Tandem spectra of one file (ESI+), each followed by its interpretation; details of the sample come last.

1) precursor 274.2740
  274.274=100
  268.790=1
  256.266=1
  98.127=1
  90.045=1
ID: Ion formula probably C16H36NO2+.

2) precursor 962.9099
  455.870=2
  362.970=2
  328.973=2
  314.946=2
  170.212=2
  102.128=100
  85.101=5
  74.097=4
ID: By mass alone: 102.128 C6H16N+, 85.101 C6H13+. No confident formula. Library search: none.

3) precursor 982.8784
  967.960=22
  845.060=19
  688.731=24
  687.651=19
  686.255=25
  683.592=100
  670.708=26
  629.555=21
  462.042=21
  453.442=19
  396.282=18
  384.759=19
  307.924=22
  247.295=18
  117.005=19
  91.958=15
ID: The ion is C63H116NO6+.

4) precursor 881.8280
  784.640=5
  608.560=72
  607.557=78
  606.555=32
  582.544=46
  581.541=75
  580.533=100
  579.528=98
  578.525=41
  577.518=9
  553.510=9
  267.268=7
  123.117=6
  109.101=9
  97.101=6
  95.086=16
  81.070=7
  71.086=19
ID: By mass alone: 123.117 C9H15+, 109.101 C8H13+, 97.101 C7H13+, 95.086 C7H11+, 81.070 C6H9+, 71.086 C5H11+. No confident formula. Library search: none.

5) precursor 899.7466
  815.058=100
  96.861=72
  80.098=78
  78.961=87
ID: The ion is C55H104KO6+. Another ion of the same compound would help confirm this. Much of the strong signal is not assigned to this ion.

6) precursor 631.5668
  631.569=100 C41H75O4+ (precursor)
  393.227=10
  295.683=9
  135.117=14 C10H15+
  111.117=9 C8H15+
  95.086=19 C7H11+
  83.086=13 C6H11+
  81.070=9 C6H9+
  69.070=12 C5H9+
ID: Ion formula probably C41H75O4+.

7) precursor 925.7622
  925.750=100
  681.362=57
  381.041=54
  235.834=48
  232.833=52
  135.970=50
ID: The ion is C57H106KO6+. Another ion of the same compound would help confirm this. Much of the strong signal is not assigned to this ion.

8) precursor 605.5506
  605.550=100 C39H73O4+ (precursor)
  408.308=3
  326.146=3
  265.253=3 C18H33O+
  246.998=3
  135.117=3 C10H15+
  123.117=4 C9H15+
  111.117=4 C8H15+
  109.101=16 C8H13+
  97.102=5 C7H13+
  95.086=16 C7H11+
  85.101=10 C6H13+
  83.086=13 C6H11+
  81.070=15 C6H9+
  71.086=6 C5H11+
  69.070=6 C5H9+
  67.054=4 C5H7+
  57.070=12 C4H9+
ID: Ion formula probably C39H73O4+. Class: Glycerolipids. Confidence 0.83.

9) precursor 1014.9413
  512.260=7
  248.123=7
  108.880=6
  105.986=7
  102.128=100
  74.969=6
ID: Ion formula probably C65H124NO6+. Confidence 0.61.

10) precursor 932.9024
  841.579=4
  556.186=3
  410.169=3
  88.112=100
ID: Ion formula probably C60H118NO5+. Confidence 0.53.

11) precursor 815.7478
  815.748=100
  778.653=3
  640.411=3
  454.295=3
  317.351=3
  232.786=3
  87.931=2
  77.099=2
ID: The ion is C51H100NaO5+. Another ion of the same compound would help confirm this.

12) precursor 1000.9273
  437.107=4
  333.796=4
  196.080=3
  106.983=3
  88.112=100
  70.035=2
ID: Ion formula probably C64H122NO6+. Confidence 0.80.

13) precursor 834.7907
  577.521=100 C37H69O4+
  551.504=10 C35H67O4+
  549.491=6
  363.193=7
  240.270=8 C16H34N+
  112.003=6
  95.085=7 C7H11+
  85.101=9 C6H13+
ID: Ion formula probably C53H104NO5+.

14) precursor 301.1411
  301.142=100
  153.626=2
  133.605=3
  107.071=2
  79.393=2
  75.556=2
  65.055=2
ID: The ion is C16H22NaO4+. Another ion of the same compound would help confirm this.

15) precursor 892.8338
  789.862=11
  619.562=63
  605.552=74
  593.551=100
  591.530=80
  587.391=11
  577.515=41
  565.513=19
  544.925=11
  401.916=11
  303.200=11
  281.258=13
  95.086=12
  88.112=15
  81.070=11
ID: The ion is C56H110NO6+. This scan alone may not settle the call.

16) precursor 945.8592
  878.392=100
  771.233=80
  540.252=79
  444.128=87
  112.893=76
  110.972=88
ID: The ion is C59H113N2O6+. Another ion of the same compound would help confirm this. Much of the strong signal is not assigned to this ion.

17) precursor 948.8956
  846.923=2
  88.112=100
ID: Ion formula probably C60H118NO6+. Confidence 0.81.

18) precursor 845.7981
  646.876=62
  619.593=66
  589.546=63
  270.864=60
  265.253=60 C18H33O+
  171.793=54
  97.101=68 C7H13+
  87.113=47
  83.086=100 C6H11+
  71.086=57 C5H11+
  69.070=68 C5H9+
ID: Ion formula probably C55H105O5+.

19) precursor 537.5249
  537.523=41 C35H69O3+ (precursor)
  446.207=5
  350.986=6
  307.051=6
  199.822=6
  102.891=5
  99.117=6 C7H15+
  85.101=92 C6H13+
  83.063=5
  74.069=6
  71.086=100 C5H11+
  64.956=5
  57.070=80 C4H9+
  57.034=47 C3H5O+
  55.969=6
  55.924=5
ID: Ion formula probably C35H69O3+. Confidence 0.60.

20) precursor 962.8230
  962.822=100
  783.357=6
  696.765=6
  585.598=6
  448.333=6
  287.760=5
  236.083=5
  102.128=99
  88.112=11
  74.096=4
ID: By mass alone: 102.128 C6H16N+, 88.112 C5H14N+. No confident formula. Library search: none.

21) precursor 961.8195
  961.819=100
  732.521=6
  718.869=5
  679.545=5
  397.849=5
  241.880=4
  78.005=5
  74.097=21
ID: The ion is C61H110NaO6+. Another ion of the same compound would help confirm this.

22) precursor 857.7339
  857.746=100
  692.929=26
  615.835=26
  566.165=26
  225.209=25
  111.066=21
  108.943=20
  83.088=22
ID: Ion formula probably C53H102KO5+. Another ion of the same compound would help confirm this. Much of the strong signal is not assigned to this ion.

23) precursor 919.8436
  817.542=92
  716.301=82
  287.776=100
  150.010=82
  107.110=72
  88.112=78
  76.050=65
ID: Ion formula probably C57H111N2O6+. Another ion of the same compound would help confirm this. Much of the strong signal is not assigned to this ion.

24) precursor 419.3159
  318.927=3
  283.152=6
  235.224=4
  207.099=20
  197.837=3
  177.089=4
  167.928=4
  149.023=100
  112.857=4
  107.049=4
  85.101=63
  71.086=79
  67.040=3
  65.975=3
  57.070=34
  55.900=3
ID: Formula candidates: C26H43O4+ (59% of fragment height). If right, neutral C26H42O4, [M+H]+. Under C26H43O4+: assigned ions: 149.023 C8H5O3+, 107.049 C7H7O+, 85.101 C6H13+, 71.086 C5H11+, 57.070 C4H9+. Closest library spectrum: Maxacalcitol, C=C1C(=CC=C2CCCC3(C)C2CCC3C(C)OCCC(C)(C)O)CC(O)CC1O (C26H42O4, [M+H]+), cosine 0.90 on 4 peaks; too weak to name it.

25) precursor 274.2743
  274.274=100 C16H36NO2+ (precursor)
  256.263=1 C16H34NO+ (loss of H2O)
  104.897=1
ID: Ion formula probably C16H36NO2+. This scan alone may not settle the call. Confidence 0.70.

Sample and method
Organism: Homo sapiens
MS platform: Thermo Q Exactive Orbitrap
Extract: butanol-methanol 1:1
Genotype: THEM6 knockout 2 (CRISPR)
Material: prostate cancer cells
Strain: 22Rv1
Sample: chromatography: Reversed phase; Acquity CSH C18 (100 x 2.1mm, 1.7um); condition: 22rv1_T6_KO2
Dataset: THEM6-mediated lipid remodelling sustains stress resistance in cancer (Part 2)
